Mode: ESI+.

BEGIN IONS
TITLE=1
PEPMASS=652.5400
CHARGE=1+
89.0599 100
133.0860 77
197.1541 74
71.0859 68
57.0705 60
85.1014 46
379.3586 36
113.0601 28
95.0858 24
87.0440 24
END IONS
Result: Low-mass fragments fit 95.0858 C7H11+, 89.0599 C4H9O2+, 87.0440 C4H7O2+, 85.1014 C6H13+, 71.0859 C5H11+, 57.0705 C4H9+. Possible markers: 89.0599 (polyethylene glycol unit). RT 336 s.

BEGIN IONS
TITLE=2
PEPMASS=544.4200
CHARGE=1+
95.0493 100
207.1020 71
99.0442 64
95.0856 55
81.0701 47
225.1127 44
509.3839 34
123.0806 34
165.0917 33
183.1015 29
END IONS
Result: C30H58NO7+; most likely C30H54O7 as [M+NH4]+. No structure assigned. Confidence 0.84. RT 336 s.
Peak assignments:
m/z 509.3839 C30H53O6+ (H2O + NH3 lost)
m/z 225.1127 C12H17O4+
m/z 207.1020 C12H15O3+
m/z 183.1015 C10H15O3+
m/z 165.0917 C10H13O2+
m/z 123.0806 C8H11O+
m/z 99.0442 C5H7O2+
m/z 95.0856 C7H11+
m/z 95.0493 C6H7O+
m/z 81.0701 C6H9+

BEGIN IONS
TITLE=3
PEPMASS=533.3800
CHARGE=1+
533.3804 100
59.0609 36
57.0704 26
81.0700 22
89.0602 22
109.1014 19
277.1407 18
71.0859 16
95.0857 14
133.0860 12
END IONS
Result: Tentative composition C30H54NaO6+. Confidence 0.59. RT 336 s.
Peak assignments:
m/z 533.3804 C30H54NaO6+ precursor
m/z 277.1407 C14H22NaO4+
m/z 109.1014 C8H13+
m/z 95.0857 C7H11+
m/z 81.0700 C6H9+
m/z 71.0859 C5H11+
m/z 57.0704 C4H9+

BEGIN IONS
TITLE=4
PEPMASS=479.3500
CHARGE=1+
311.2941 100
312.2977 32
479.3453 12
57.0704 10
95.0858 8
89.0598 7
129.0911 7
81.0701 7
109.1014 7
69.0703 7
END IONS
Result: C30H48NaO3+; most likely C30H48O3 as [M+Na]+. No structure assigned. A better scan would help confirm this. Confidence 0.87. RT 337 s.
Peak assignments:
m/z 479.3453 C30H48NaO3+ precursor
m/z 311.2941 C20H39O2+
m/z 129.0911 C7H13O2+
m/z 109.1014 C8H13+
m/z 95.0858 C7H11+
m/z 81.0701 C6H9+
m/z 69.0703 C5H9+
m/z 57.0704 C4H9+
Possible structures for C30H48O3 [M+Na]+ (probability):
34% Testosterone undecanoate, CCCCCCCCCCC(=O)OC1CCC2C3CCC4=CC(=O)CCC4(C)C3CCC12C
18% Nandrolone laurate, CCCCCCCCCCCC(=O)OC1CCC2C3CCC4=CC(=O)CCC4C3CCC12C
6% CC(=CCC(=O)C1=C(C)C(=O)C(C)=C(C)C1=O)CCCC(C)CCCC(C)CCCC(C)C
3% CC(C)CCCC(C)C1CCC2C3CCC4CC5(CCC4(C)C3CCC12C)CC(=O)OC5=O
39% not listed

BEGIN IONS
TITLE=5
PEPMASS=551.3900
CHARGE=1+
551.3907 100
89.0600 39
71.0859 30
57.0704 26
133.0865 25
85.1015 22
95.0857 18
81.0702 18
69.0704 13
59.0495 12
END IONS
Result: Tentative composition C30H56NaO7+. Another ion of the same compound would help confirm this. Confidence 0.56. RT 337 s.
Peak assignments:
m/z 551.3907 C30H56NaO7+ precursor
m/z 95.0857 C7H11+
m/z 85.1015 C6H13+
m/z 81.0702 C6H9+
m/z 71.0859 C5H11+
m/z 69.0704 C5H9+
m/z 59.0495 C3H7O+
m/z 57.0704 C4H9+

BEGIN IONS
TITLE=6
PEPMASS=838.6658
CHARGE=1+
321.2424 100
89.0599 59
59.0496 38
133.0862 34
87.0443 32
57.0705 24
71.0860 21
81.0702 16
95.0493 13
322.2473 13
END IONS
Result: Low-mass fragments fit 89.0599 C4H9O2+, 87.0443 C4H7O2+, 81.0702 C6H9+, 71.0860 C5H11+, 59.0496 C3H7O+, 57.0705 C4H9+. Possible markers: 89.0599 (polyethylene glycol unit). RT 337 s.

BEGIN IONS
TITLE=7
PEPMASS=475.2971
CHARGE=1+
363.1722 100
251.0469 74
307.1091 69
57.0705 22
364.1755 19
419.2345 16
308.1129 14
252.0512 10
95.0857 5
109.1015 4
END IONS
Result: C28H44O4P+; most likely C28H43O4P as [M+H]+. No structure assigned. Confidence 0.89. RT 338 s.
Peak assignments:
m/z 419.2345 C24H36O4P+ (C4H8 lost)
m/z 363.1722 C20H28O4P+
m/z 307.1091 C16H20O4P+
m/z 251.0469 C12H12O4P+
m/z 95.0857 C7H11+
m/z 57.0705 C4H9+
Possible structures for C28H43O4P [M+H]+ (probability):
30% bis(2,4-ditert-butylphenyl) hydrogen phosphate, CC(C)(C)c1ccc(OP(=O)(O)Oc2ccc(C(C)(C)C)cc2C(C)(C)C)c(C(C)(C)C)c1
7% bis(2,6-ditert-butylphenyl) hydrogen phosphate, CC(C)(C)c1cccc(C(C)(C)C)c1OP(=O)(O)Oc1c(C(C)(C)C)cccc1C(C)(C)C
4% CC(C)(C)CC(C)(C)c1ccc(OP(=O)(O)Oc2ccc(C(C)(C)CC(C)(C)C)cc2)cc1
3% bis(3,5-ditert-butylphenyl) hydrogen phosphate, CC(C)(C)c1cc(OP(=O)(O)Oc2cc(C(C)(C)C)cc(C(C)(C)C)c2)cc(C(C)(C)C)c1
56% not listed

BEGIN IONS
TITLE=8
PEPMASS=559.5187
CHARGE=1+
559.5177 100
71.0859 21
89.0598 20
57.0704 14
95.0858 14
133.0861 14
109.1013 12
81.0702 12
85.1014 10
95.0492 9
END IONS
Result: Tentative composition C34H68N2NaO2+. Another ion of the same compound would help confirm this. Confidence 0.69. RT 339 s.
Peak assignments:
m/z 559.5177 C34H68N2NaO2+ precursor
m/z 109.1013 C8H13+
m/z 95.0858 C7H11+
m/z 95.0492 C6H7O+
m/z 85.1014 C6H13+
m/z 81.0702 C6H9+
m/z 71.0859 C5H11+
m/z 57.0704 C4H9+

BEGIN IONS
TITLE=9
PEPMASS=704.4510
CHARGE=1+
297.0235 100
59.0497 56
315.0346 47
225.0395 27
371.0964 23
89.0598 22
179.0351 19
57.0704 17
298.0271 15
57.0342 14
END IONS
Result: Low-mass fragments fit 89.0598 C4H9O2+, 59.0497 C3H7O+, 57.0704 C4H9+, 57.0342 C3H5O+. Possible markers: 89.0598 (polyethylene glycol unit). Formula candidates: C36H67NO10P+, score 0.21. RT 339 s.

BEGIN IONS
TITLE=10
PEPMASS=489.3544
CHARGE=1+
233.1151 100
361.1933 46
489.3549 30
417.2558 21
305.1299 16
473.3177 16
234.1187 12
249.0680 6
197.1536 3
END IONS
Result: Ion formula C28H50NaO5+; adduct and structure open. A better scan would help confirm this. RT 340 s.

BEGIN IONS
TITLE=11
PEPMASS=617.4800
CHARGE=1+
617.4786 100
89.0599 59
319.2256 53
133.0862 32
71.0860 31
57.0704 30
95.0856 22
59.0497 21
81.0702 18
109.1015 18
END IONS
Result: Tentative composition C36H66NaO6+. RT 340 s.
Peak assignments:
m/z 617.4786 C36H66NaO6+ precursor
m/z 109.1015 C8H13+
m/z 95.0856 C7H11+
m/z 81.0702 C6H9+
m/z 71.0860 C5H11+
m/z 59.0497 C3H7O+
m/z 57.0704 C4H9+

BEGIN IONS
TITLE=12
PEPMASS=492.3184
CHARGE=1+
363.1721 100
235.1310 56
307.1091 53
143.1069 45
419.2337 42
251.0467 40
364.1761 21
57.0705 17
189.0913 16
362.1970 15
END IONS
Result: Low-mass fragments fit 57.0705 C4H9+. RT 340 s.

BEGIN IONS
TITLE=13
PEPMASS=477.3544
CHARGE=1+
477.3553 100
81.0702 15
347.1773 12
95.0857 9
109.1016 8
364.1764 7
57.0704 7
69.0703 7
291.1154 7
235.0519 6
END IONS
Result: Tentative composition C27H50NaO5+. A better scan would help confirm this. Confidence 0.87. RT 341 s.
Peak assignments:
m/z 477.3553 C27H50NaO5+ precursor
m/z 109.1016 C8H13+
m/z 95.0857 C7H11+
m/z 81.0702 C6H9+
m/z 69.0703 C5H9+
m/z 57.0704 C4H9+

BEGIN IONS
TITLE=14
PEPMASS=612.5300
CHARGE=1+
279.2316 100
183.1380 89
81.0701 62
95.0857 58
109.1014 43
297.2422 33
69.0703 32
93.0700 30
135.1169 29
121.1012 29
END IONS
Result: Low-mass fragments fit 135.1169 C10H15+, 121.1012 C9H13+, 109.1014 C8H13+, 95.0857 C7H11+, 93.0700 C7H9+, 81.0701 C6H9+, 69.0703 C5H9+. RT 341 s.

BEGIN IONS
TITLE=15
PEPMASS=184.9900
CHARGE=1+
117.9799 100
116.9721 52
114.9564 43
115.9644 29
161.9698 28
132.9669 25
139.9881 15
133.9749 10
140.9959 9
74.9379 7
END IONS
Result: Likely inorganic or metal-containing ion. Confidence 0.80. RT 342 s.

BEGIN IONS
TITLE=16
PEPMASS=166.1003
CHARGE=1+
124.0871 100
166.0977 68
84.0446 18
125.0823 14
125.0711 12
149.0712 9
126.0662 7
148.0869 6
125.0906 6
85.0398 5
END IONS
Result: C8H12N3O+; most likely C8H11N3O as [M+H]+. No structure assigned. Confidence 0.80. RT 342 s.
Peak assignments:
m/z 166.0977 C8H12N3O+ precursor
m/z 149.0712 C8H9N2O+ (NH3 lost)
m/z 148.0869 C8H10N3+ (H2O lost)
m/z 126.0662 C5H8N3O+ (C3H4 lost)
m/z 125.0711 C6H9N2O+ (C2H3N lost)
m/z 124.0871 C6H10N3+ (C2H2O lost)
m/z 85.0398 C3H5N2O+ (C5H7N lost)
m/z 84.0446 C4H6NO+ (C4H6N2 lost)
Possible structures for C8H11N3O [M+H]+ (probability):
8% CC(=O)Nc1ccc(C)c(N)n1 (in silico)
8% N-(2,4-diaminophenyl)acetamide, CC(=O)Nc1ccc(N)cc1N
4% CC(=O)Nc1nc(N)ccc1C (in silico)
4% CC(=O)Nc1cc(C)cc(N)n1 (in silico)
76% not listed

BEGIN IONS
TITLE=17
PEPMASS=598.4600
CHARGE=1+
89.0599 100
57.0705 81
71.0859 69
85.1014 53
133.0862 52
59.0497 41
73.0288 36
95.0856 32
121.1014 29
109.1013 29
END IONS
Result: Low-mass fragments fit 121.1014 C9H13+, 109.1013 C8H13+, 95.0856 C7H11+, 89.0599 C4H9O2+, 85.1014 C6H13+, 73.0288 C3H5O2+, 71.0859 C5H11+, 59.0497 C3H7O+, 57.0705 C4H9+. Possible markers: 89.0599 (polyethylene glycol unit). RT 344 s.

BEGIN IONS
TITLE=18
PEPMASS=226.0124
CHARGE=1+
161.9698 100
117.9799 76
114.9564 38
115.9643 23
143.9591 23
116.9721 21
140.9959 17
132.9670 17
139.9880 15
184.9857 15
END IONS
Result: Likely inorganic or metal-containing ion. Confidence 0.80. RT 344 s.

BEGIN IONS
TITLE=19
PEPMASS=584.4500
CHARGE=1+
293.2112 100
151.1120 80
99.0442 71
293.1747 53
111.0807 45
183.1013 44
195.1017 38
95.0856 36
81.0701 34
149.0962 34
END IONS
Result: Tentative composition C33H62NO7+. Confidence 0.54. RT 344 s.
Peak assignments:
m/z 293.2112 C18H29O3+
m/z 293.1747 C17H25O4+
m/z 195.1017 C11H15O3+
m/z 183.1013 C10H15O3+
m/z 151.1120 C10H15O+
m/z 149.0962 C10H13O+
m/z 111.0807 C7H11O+
m/z 99.0442 C5H7O2+
m/z 95.0856 C7H11+
m/z 81.0701 C6H9+

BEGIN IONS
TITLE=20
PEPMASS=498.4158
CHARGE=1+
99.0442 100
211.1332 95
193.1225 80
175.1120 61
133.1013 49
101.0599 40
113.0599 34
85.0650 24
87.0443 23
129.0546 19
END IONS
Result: Formula candidates: C29H56NO5+, score 0.74. Assuming C29H56NO5+: fragment formulas: 211.1332 C12H19O3+, 193.1225 C12H17O2+, 175.1120 C12H15O+, 133.1013 C10H13+, 129.0546 C6H9O3+, 113.0599 C6H9O2+, 101.0599 C5H9O2+, 99.0442 C5H7O2+, 87.0443 C4H7O2+, 85.0650 C5H9O+. RT 347 s.

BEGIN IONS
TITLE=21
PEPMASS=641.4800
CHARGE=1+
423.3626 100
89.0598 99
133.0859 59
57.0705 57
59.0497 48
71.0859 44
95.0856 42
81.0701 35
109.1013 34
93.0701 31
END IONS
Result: Low-mass fragments fit 109.1013 C8H13+, 95.0856 C7H11+, 93.0701 C7H9+, 89.0598 C4H9O2+, 81.0701 C6H9+, 71.0859 C5H11+, 59.0497 C3H7O+, 57.0705 C4H9+. Possible markers: 89.0598 (polyethylene glycol unit). RT 347 s.

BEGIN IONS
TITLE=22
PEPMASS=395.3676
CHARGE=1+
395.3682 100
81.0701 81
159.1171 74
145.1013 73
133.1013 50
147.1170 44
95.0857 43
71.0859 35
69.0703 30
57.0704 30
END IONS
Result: C29H47+; most likely C29H50O2 as [M+H-2H2O]+. No structure assigned. Class: Steroids and steroid derivatives. Confidence 0.86. RT 347 s.
Peak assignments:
m/z 395.3682 C29H47+ precursor
m/z 159.1171 C12H15+
m/z 147.1170 C11H15+
m/z 145.1013 C11H13+
m/z 133.1013 C10H13+
m/z 95.0857 C7H11+
m/z 81.0701 C6H9+
m/z 71.0859 C5H11+
m/z 69.0703 C5H9+
m/z 57.0704 C4H9+

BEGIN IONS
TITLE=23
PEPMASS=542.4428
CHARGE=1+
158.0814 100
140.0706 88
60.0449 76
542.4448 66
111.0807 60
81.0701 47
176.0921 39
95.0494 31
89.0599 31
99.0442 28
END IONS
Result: Tentative composition C31H60NO6+. A better scan would help confirm this. Confidence 0.81. RT 347 s.
Peak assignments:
m/z 542.4448 C31H60NO6+ precursor
m/z 176.0921 C7H14NO4+
m/z 158.0814 C7H12NO3+
m/z 111.0807 C7H11O+
m/z 99.0442 C5H7O2+
m/z 95.0494 C6H7O+
m/z 81.0701 C6H9+

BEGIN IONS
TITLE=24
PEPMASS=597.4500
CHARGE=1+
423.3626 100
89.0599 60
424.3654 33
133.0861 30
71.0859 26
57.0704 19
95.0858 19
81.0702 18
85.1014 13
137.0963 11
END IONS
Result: Low-mass fragments fit 95.0858 C7H11+, 89.0599 C4H9O2+, 85.1014 C6H13+, 81.0702 C6H9+, 71.0859 C5H11+, 57.0704 C4H9+. Possible markers: 89.0599 (polyethylene glycol unit). Formula candidates: C33H61N2O7+, score 0.10. RT 348 s.

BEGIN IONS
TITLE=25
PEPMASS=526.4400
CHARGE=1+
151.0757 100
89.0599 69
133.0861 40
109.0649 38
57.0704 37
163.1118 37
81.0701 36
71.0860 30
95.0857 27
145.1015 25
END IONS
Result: Low-mass fragments fit 145.1015 C11H13+, 95.0857 C7H11+, 89.0599 C4H9O2+, 81.0701 C6H9+, 71.0860 C5H11+, 57.0704 C4H9+. Possible markers: 89.0599 (polyethylene glycol unit). RT 350 s.

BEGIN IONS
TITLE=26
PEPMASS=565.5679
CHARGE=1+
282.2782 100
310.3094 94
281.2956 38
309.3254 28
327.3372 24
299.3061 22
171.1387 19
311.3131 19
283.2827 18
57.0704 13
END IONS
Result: Likely N-[2-(hexadecanoylamino)ethyl]octadecanamide, CCCCCCCCCCCCCCCCCC(=O)NCCNC(=O)CCCCCCCCCCCCCCC or a close isomer (C36H72N2O2, [M+H]+). Confidence 0.72. RT 350 s.
Peak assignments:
m/z 327.3372 C20H43N2O+
m/z 310.3094 C20H40NO+
m/z 309.3254 C20H41N2+
m/z 299.3061 C18H39N2O+
m/z 282.2782 C18H36NO+
m/z 281.2956 C18H37N2+
m/z 171.1387 C10H19O2+
m/z 57.0704 C4H9+
Possible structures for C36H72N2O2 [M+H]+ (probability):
72% N-[2-(hexadecanoylamino)ethyl]octadecanamide, CCCCCCCCCCCCCCCCCC(=O)NCCNC(=O)CCCCCCCCCCCCCCC
28% not listed

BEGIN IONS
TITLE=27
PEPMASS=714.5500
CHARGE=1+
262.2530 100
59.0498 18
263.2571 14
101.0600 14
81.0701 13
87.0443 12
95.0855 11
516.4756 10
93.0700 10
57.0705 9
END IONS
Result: A weak lead: HexCer 34:2;O3, C40H75NO9, [M+H]+. Confidence 0.62. RT 351 s.
Peak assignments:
m/z 262.2530 C18H32N+
m/z 101.0600 C5H9O2+
m/z 95.0855 C7H11+
m/z 93.0700 C7H9+
m/z 87.0443 C4H7O2+
m/z 81.0701 C6H9+
m/z 59.0498 C3H7O+
m/z 57.0705 C4H9+

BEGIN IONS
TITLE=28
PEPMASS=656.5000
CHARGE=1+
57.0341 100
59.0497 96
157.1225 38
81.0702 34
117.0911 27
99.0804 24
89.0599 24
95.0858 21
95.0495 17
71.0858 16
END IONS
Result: C33H70NO11+; most likely C33H66O11 as [M+NH4]+. No structure assigned. A better scan would help confirm this. Confidence 0.77. RT 351 s.
Peak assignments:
m/z 157.1225 C9H17O2+
m/z 117.0911 C6H13O2+
m/z 99.0804 C6H11O+
m/z 95.0858 C7H11+
m/z 95.0495 C6H7O+
m/z 89.0599 C4H9O2+
m/z 81.0702 C6H9+
m/z 71.0858 C5H11+
m/z 59.0497 C3H7O+
m/z 57.0341 C3H5O+
Possible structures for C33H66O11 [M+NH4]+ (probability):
8% C=CCOCC(C)OCC(C)OCC(C)OCC(C)OCC(C)OCC(C)OCC(C)OCC(C)OCC(C)OCC(C)O (in silico)
6% C=CCOC(C)COC(C)COC(C)COC(C)COC(C)COC(C)COC(C)COC(C)COC(C)COC(C)CO (in silico)
86% not listed

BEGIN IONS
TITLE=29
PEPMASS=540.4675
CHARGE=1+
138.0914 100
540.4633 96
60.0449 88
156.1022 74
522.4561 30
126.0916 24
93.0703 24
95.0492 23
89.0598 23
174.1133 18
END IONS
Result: Mass differences fit H2O to 522.4561. Low-mass fragments fit 93.0703 C7H9+, 89.0598 C4H9O2+, 60.0449 C2H6NO+. Possible markers: 89.0598 (polyethylene glycol unit). RT 352 s.

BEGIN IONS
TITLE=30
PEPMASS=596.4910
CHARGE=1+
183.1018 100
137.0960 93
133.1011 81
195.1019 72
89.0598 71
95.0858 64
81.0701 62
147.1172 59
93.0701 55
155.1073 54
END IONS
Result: C35H66NO6+; most likely C35H62O6 as [M+NH4]+. No structure assigned. A better scan would help confirm this. Confidence 0.77. RT 352 s.
Peak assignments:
m/z 195.1019 C11H15O3+
m/z 183.1018 C10H15O3+
m/z 155.1073 C9H15O2+
m/z 147.1172 C11H15+
m/z 137.0960 C9H13O+
m/z 133.1011 C10H13+
m/z 95.0858 C7H11+
m/z 93.0701 C7H9+
m/z 81.0701 C6H9+

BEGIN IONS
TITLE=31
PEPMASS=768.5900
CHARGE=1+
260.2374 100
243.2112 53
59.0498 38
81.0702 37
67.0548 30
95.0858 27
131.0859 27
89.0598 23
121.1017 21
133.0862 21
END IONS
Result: Tentative composition C44H83NO7P+. A better scan would help confirm this. Confidence 0.63. RT 352 s.
Peak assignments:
m/z 260.2374 C18H30N+
m/z 243.2112 C18H27+
m/z 131.0859 C10H11+
m/z 121.1017 C9H13+
m/z 95.0858 C7H11+
m/z 81.0702 C6H9+
m/z 67.0548 C5H7+
m/z 59.0498 C3H7O+

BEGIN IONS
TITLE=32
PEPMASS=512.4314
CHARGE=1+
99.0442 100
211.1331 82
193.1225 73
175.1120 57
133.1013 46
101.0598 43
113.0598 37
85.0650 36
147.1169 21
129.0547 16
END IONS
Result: C30H58NO5+; most likely C30H54O5 as [M+NH4]+. No structure assigned. Confidence 0.78. RT 353 s.
Peak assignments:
m/z 211.1331 C12H19O3+
m/z 193.1225 C12H17O2+
m/z 175.1120 C12H15O+
m/z 147.1169 C11H15+
m/z 133.1013 C10H13+
m/z 129.0547 C6H9O3+
m/z 113.0598 C6H9O2+
m/z 101.0598 C5H9O2+
m/z 99.0442 C5H7O2+
m/z 85.0650 C5H9O+

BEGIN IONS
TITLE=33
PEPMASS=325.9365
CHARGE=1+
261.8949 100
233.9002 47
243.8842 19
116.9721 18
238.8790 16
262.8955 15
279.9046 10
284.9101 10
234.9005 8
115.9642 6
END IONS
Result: Likely inorganic or metal-containing ion. Confidence 0.80. RT 354 s.

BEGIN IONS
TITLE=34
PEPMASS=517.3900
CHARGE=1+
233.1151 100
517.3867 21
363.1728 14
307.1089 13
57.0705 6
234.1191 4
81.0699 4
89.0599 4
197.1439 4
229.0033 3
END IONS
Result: Tentative composition C30H54NaO5+. Another ion of the same compound would help confirm this. Confidence 0.65. RT 355 s.
Peak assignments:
m/z 517.3867 C30H54NaO5+ precursor
m/z 233.1151 C12H18NaO3+
m/z 81.0699 C6H9+
m/z 57.0705 C4H9+

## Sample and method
Sample origin: Homo sapiens
Instrument: Q Exactive
Material: arm skin swab
Time: day 7
Method: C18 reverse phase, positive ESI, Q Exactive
Extract: ethanol-water (9:1)
Keywords: SEED, untargeted metabolomics, fecal
